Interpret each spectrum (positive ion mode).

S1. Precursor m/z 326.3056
faint (below 10%): 79.0545 [C6H7+] 265.2538 [C18H33O+ (C2H7NO lost)] 247.2425 [C18H31+ (C2H9NO2 lost)] 111.1172 [C8H15+] 149.1326 [C11H17+] 97.0648 [C6H9O+] 111.0808 [C7H11O+] 163.1481 [C12H19+] 261.2137 70.0293 119.0857
moderate (10-30%): 95.0858 [C7H11+] 81.0702 [C6H9+] 83.0858 [C6H11+] 308.2947 [C20H38NO+ (H2O lost)] 121.1014 [C9H13+] 97.1013 [C7H13+] 93.0701 [C7H9+] 109.1014 [C8H13+] 135.1169 [C10H15+] 107.0855 [C8H11+]
intense (above 30% of base peak): 326.3059 [C20H40NO2+ (precursor)] 309.2788 [C20H37O2+ (NH3 lost)]
Tentatively the lipid NAE 18:1 (C20H39NO2, [M+H]+). Observed at 13.9 min.

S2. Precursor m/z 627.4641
moderate (10-30%): 135.1170 [C10H15+] 159.1174 [C12H15+] 117.0702 [C9H9+] 349.2386 [C21H33O4+] 173.1329 [C13H17+] 447.3488 [C28H47O4+] 97.0650 [C6H9O+] 83.0857 [C6H11+] 149.0968 [C10H13O+] 95.0495 [C6H7O+] 109.0651 [C7H9O+] 171.1174 [C13H15+] 149.1329 [C11H17+] 123.1172 [C9H15+] 143.0854 [C11H11+] 157.1015 [C12H13+] 97.1014 [C7H13+] 257.1902 [C18H25O+] 163.1117 [C11H15O+]
intense (above 30% of base peak): 81.0702 [C6H9+] 93.0701 [C7H9+] 95.0857 [C7H11+] 275.2008 [C18H27O2+] 79.0545 [C6H7+] 107.0857 [C8H11+] 335.2587 [C21H35O3+] 105.0701 [C8H9+] 119.0859 [C9H11+] 91.0544 [C7H7+] 133.1014 [C10H13+] 121.1014 [C9H13+] 109.1014 [C8H13+] 131.0859 [C10H11+] 609.4522 [C39H61O5+ (H2O lost)] 145.1016 [C11H13+] 147.1170 [C11H15+]
Tentative composition C39H63O6+. Observed at 14.0 min.

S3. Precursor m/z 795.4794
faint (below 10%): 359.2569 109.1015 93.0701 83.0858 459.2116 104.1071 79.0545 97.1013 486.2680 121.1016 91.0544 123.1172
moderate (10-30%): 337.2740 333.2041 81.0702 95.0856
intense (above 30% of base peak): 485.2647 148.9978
Fragments with one fitting formula: 95.0856 C7H11+, 81.0702 C6H9+. No confident formula. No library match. Observed at 14.0 min.

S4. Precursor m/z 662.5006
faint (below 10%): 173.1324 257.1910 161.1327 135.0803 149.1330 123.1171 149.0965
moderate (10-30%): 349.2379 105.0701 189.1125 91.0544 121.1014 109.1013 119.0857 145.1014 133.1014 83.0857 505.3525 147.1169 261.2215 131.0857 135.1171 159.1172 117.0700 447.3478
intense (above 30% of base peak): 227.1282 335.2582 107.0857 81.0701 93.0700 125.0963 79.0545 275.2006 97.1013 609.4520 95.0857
Tentative formulas, best first: C39H68NO7+ (100% of fragment height). Under C39H68NO7+: assigned ions: 609.4520 C39H61O5+, 505.3525 C30H49O6+, 447.3478 C28H47O4+, 349.2379 C21H33O4+, 335.2582 C21H35O3+, 275.2006 C18H27O2+, 261.2215 C18H29O+, 257.1910 C18H25O+, 227.1282 C12H19O4+, 189.1125 C9H17O4+, 173.1324 C13H17+, 161.1327 C12H17+, 159.1172 C12H15+, 149.1330 C11H17+, 149.0965 C10H13O+, 147.1169 C11H15+, 145.1014 C11H13+, 135.1171 C10H15+, 135.0803 C9H11O+, 133.1014 C10H13+, 131.0857 C10H11+, 125.0963 C8H13O+, 123.1171 C9H15+, 121.1014 C9H13+, 119.0857 C9H11+, 117.0700 C9H9+, 109.1013 C8H13+, 107.0857 C8H11+, 105.0701 C8H9+, 97.1013 C7H13+, 95.0857 C7H11+, 93.0700 C7H9+, 91.0544 C7H7+, 83.0857 C6H11+, 81.0701 C6H9+, 79.0545 C6H7+. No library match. Observed at 14.3 min.

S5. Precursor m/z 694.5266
moderate (10-30%): 147.1172 [C11H15+] 145.1016 [C11H13+] 303.2317 [C20H31O2+] 97.0650 [C6H9O+] 131.0858 [C10H11+] 109.1014 [C8H13+] 135.1171 [C10H15+] 97.1014 [C7H13+] 321.2433 [C20H33O3+] 125.0964 [C8H13O+] 257.1906 [C18H25O+] 173.1330 [C13H17+] 149.0964 [C10H13O+] 83.0858 [C6H11+] 217.1437 [C11H21O4+] 447.3481 [C28H47O4+] 149.1327 [C11H17+] 195.1384 [C12H19O2+] 95.0494 [C6H7O+] 161.1331 [C12H17+] 163.1119 [C11H15O+] 135.0808 [C9H11O+] 117.0701 [C9H9+]
intense (above 30% of base peak): 275.2008 [C18H27O2+] 81.0702 [C6H9+] 107.0858 [C8H11+] 93.0701 [C7H9+] 133.1015 [C10H13+] 119.0858 [C9H11+] 95.0857 [C7H11+] 529.3904 105.0701 [C8H9+] 79.0546 [C6H7+] 91.0544 [C7H7+] 121.1014 [C9H13+] 159.1173 [C12H15+]
Tentative composition C40H72NO8+. This scan alone may not settle the call. Observed at 14.3 min.

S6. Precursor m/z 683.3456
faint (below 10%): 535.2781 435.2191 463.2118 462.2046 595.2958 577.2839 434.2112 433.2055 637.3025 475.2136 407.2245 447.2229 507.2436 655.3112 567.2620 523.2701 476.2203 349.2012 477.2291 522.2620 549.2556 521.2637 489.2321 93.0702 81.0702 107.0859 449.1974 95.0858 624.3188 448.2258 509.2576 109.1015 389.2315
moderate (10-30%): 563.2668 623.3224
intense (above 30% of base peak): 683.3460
Precursor loses C2H6O to 637.3025. Fragments with one fitting formula: 93.0702 C7H9+, 81.0702 C6H9+. No confident formula. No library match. Observed at 14.0 min.

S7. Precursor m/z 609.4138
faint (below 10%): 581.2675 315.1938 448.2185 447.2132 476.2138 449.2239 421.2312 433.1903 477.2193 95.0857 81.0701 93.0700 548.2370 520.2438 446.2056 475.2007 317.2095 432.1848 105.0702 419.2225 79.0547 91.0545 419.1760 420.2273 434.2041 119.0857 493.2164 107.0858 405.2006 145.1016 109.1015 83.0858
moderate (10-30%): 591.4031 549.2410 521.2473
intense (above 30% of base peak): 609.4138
Ion C36H58NaO6+, likely [M+Na]+ of C36H58O6; structure open. Observed at 14.1 min.

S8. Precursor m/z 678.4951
moderate (10-30%): 115.0757 [C6H11O2+] 147.1173 [C11H15+] 145.1014 [C11H13+] 95.0493 [C6H7O+] 109.0650 [C7H9O+] 135.1170 [C10H15+] 159.1171 [C12H15+] 273.1855 [C18H25O2+] 83.0858 [C6H11+] 447.3499 117.0700 [C9H9+] 291.1957 [C18H27O3+] 275.2001 [C18H27O2+] 71.0496 [C4H7O+] 171.1175 [C13H15+] 163.1121 [C11H15O+] 149.1333 [C11H17+] 149.0967 [C10H13O+] 97.1015 [C7H13+] 173.1331 [C13H17+] 157.1016 [C12H13+]
intense (above 30% of base peak): 81.0702 [C6H9+] 79.0546 [C6H7+] 93.0701 [C7H9+] 97.0650 [C6H9O+] 107.0857 [C8H11+] 335.2591 [C21H35O3+] 95.0857 [C7H11+] 91.0544 [C7H7+] 119.0856 [C9H11+] 121.1013 [C9H13+] 105.0701 [C8H9+] 133.1016 [C10H13+] 131.0860 [C10H11+] 109.1013 [C8H13+] 529.3885 [C33H53O5+]
Tentative composition C39H68NO8+. Observed at 14.2 min.

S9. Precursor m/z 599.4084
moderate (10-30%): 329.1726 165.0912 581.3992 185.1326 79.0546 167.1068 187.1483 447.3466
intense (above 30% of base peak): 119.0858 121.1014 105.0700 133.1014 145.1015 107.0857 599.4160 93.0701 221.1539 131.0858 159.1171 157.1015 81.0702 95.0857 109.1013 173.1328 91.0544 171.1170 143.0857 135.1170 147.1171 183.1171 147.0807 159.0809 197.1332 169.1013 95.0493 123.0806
Precursor loses H2O to 581.3992. Tentative formulas, best first: C40H55O4+ (100% of fragment height); C35H55N2O6+ (100% of fragment height). If right, neutral C40H54O4, [M+H]+. Under C40H55O4+: peaks explained: 581.3992 C40H53O3+, 447.3466 C28H47O4+, 221.1539 C14H21O2+, 197.1332 C15H17+, 187.1483 C14H19+, 185.1326 C14H17+, 183.1171 C14H15+, 173.1328 C13H17+, 171.1170 C13H15+, 169.1013 C13H13+, 167.1068 C10H15O2+, 165.0912 C10H13O2+, 159.1171 C12H15+, 159.0809 C11H11O+, 157.1015 C12H13+, 147.1171 C11H15+, 147.0807 C10H11O+, 145.1015 C11H13+, 143.0857 C11H11+, 135.1170 C10H15+, 133.1014 C10H13+, 131.0858 C10H11+, 123.0806 C8H11O+, 121.1014 C9H13+, 119.0858 C9H11+, 109.1013 C8H13+, 107.0857 C8H11+, 105.0700 C8H9+, 95.0857 C7H11+, 95.0493 C6H7O+, 93.0701 C7H9+, 91.0544 C7H7+, 81.0702 C6H9+, 79.0546 C6H7+. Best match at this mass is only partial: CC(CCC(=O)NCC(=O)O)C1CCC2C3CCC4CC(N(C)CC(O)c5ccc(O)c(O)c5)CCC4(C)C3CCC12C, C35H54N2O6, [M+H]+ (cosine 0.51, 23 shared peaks). Observed at 13.9 min.

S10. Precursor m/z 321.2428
faint (below 10%): 111.0807 [C7H11O+] 247.2063 [C17H27O+ (C3H6O2 lost)] 137.0963 [C9H13O+] 217.1433
moderate (10-30%): 133.1015 [C10H13+] 95.0857 [C7H11+] 321.2448 [C20H33O3+ (precursor)] 149.0964 [C10H13O+] 97.0650 [C6H9O+] 91.0544 [C7H7+] 145.1015 [C11H13+] 125.0963 [C8H13O+] 83.0858 [C6H11+] 109.0650 [C7H9O+] 121.1013 [C9H13+] 147.1171 [C11H15+] 131.0857 [C10H11+] 95.0493 [C6H7O+] 109.1014 [C8H13+] 163.1119 [C11H15O+] 257.1906 [C18H25O+ (C2H8O2 lost)] 97.1014 [C7H13+] 159.1172 [C12H15+] 135.1169 [C10H15+] 107.0492 [C7H7O+] 173.1327 [C13H17+] 135.0806 [C9H11O+] 123.0806 [C8H11O+] 117.0700 [C9H9+]
intense (above 30% of base peak): 275.2007 [C18H27O2+ (C2H6O lost)] 81.0702 [C6H9+] 107.0857 [C8H11+] 79.0546 [C6H7+] 93.0701 [C7H9+] 105.0701 [C8H9+] 119.0858 [C9H11+]
Tentatively the lipid FA 18:4;O ethyl ester (C20H32O3, [M+H]+). Observed at 13.9 min.

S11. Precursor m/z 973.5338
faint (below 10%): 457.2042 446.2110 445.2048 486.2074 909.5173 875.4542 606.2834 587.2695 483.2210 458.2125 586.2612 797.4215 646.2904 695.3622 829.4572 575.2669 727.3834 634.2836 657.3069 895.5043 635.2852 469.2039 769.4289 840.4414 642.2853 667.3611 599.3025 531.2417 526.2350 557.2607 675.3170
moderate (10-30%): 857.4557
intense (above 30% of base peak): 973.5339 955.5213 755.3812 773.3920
Precursor loses H2O to 955.5213, CH2O2 + H2O to 909.5173. No confident formula. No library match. Observed at 14.2 min.

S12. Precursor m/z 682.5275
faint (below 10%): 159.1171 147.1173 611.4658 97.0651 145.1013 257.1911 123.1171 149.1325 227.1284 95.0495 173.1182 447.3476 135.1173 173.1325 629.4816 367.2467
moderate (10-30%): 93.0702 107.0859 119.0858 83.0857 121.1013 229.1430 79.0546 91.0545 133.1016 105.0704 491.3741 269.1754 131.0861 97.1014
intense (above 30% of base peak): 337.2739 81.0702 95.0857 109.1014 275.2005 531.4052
Fragments with one fitting formula: 159.1171 C12H15+, 149.1325 C11H17+, 147.1173 C11H15+, 145.1013 C11H13+, 133.1016 C10H13+, 131.0861 C10H11+, 123.1171 C9H15+, 121.1013 C9H13+, 119.0858 C9H11+, 109.1014 C8H13+, 107.0859 C8H11+, 105.0704 C8H9+, 97.1014 C7H13+, 97.0651 C6H9O+, 95.0857 C7H11+, 95.0495 C6H7O+, 93.0702 C7H9+, 91.0545 C7H7+, 83.0857 C6H11+, 81.0702 C6H9+, 79.0546 C6H7+. Often a marker: 91.0545 (benzyl or tropylium); isomers are possible. Tentative formulas, best first: C39H72NO8+ (94% of fragment height). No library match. Observed at 14.3 min.

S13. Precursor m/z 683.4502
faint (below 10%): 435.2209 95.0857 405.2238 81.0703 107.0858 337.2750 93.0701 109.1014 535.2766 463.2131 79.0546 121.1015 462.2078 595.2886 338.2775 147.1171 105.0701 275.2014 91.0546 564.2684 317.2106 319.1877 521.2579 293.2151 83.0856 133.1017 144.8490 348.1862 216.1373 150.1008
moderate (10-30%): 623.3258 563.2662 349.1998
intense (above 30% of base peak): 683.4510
Fragments with one fitting formula: 147.1171 C11H15+, 121.1015 C9H13+, 109.1014 C8H13+, 107.0858 C8H11+, 105.0701 C8H9+, 95.0857 C7H11+, 93.0701 C7H9+, 91.0546 C7H7+, 81.0703 C6H9+, 79.0546 C6H7+. No confident formula. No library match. Observed at 14.2 min.

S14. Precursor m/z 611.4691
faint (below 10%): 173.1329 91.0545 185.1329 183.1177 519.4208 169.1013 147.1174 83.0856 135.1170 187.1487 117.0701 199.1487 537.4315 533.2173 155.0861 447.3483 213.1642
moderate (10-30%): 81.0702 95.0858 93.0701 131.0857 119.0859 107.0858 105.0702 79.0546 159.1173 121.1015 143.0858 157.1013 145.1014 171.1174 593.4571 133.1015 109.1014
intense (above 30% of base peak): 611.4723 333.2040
Fragments with one fitting formula: 173.1329 C13H17+, 171.1174 C13H15+, 169.1013 C13H13+, 159.1173 C12H15+, 157.1013 C12H13+, 155.0861 C12H11+, 147.1174 C11H15+, 145.1014 C11H13+, 143.0858 C11H11+, 135.1170 C10H15+, 133.1015 C10H13+, 131.0857 C10H11+, 121.1015 C9H13+, 119.0859 C9H11+, 117.0701 C9H9+, 109.1014 C8H13+, 107.0858 C8H11+, 105.0702 C8H9+, 95.0858 C7H11+, 93.0701 C7H9+, 91.0545 C7H7+, 83.0856 C6H11+, 81.0702 C6H9+, 79.0546 C6H7+. Often a marker: 91.0545 (benzyl or tropylium); isomers are possible. No confident formula. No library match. Observed at 14.2 min.

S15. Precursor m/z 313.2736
faint (below 10%): 97.1014 [C7H13+] 257.2479 [C16H33O2+ (C3H4O lost)] 123.1170 [C9H15+] 239.2369 [C16H31O+ (C3H6O2 lost)] 89.0598 103.0755 [C5H11O2+] 137.1324 [C10H17+] 79.0546 [C6H7+] 111.1170 [C8H15+] 117.0912 107.0858 93.0701 121.1017 139.1121
moderate (10-30%): 95.0857 [C7H11+] 85.1014 [C6H13+] 81.0701 [C6H9+] 109.1014 [C8H13+] 83.0858 [C6H11+]
intense (above 30% of base peak): 313.2737 [C19H37O3+ (precursor)] 71.0859 [C5H11+]
Likely the lipid MG 16:0 (C19H38O4, [M+H-H2O]+). Observed at 13.9 min.

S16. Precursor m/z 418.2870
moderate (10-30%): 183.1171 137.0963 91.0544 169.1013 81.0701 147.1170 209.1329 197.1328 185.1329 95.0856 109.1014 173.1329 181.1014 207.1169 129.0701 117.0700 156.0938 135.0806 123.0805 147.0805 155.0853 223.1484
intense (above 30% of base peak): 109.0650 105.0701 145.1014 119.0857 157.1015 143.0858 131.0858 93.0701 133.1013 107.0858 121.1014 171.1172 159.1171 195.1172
Fragments with one fitting formula: 173.1329 C13H17+, 171.1172 C13H15+, 169.1013 C13H13+, 159.1171 C12H15+, 157.1015 C12H13+, 155.0853 C12H11+, 147.1170 C11H15+, 145.1014 C11H13+, 143.0858 C11H11+, 137.0963 C9H13O+, 135.0806 C9H11O+, 133.1013 C10H13+, 131.0858 C10H11+, 129.0701 C10H9+, 123.0805 C8H11O+, 121.1014 C9H13+, 119.0857 C9H11+, 117.0700 C9H9+, 109.1014 C8H13+, 109.0650 C7H9O+, 107.0858 C8H11+, 105.0701 C8H9+, 95.0856 C7H11+, 93.0701 C7H9+, 91.0544 C7H7+, 81.0701 C6H9+. Often a marker: 91.0544 (benzyl or tropylium); isomers are possible. Tentative formulas, best first: C25H41NO2P+ (100% of fragment height). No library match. Observed at 13.9 min.

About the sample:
Study organism: Solanum lycopersicum
Mass spectrometer: Q Exactive
Study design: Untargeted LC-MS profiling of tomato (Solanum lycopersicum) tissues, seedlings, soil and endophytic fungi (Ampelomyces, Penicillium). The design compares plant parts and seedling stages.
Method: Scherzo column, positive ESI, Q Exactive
Material: soil
Extract: methanol-water (1:1)
Study: Tomato Endophyte Positive Mode
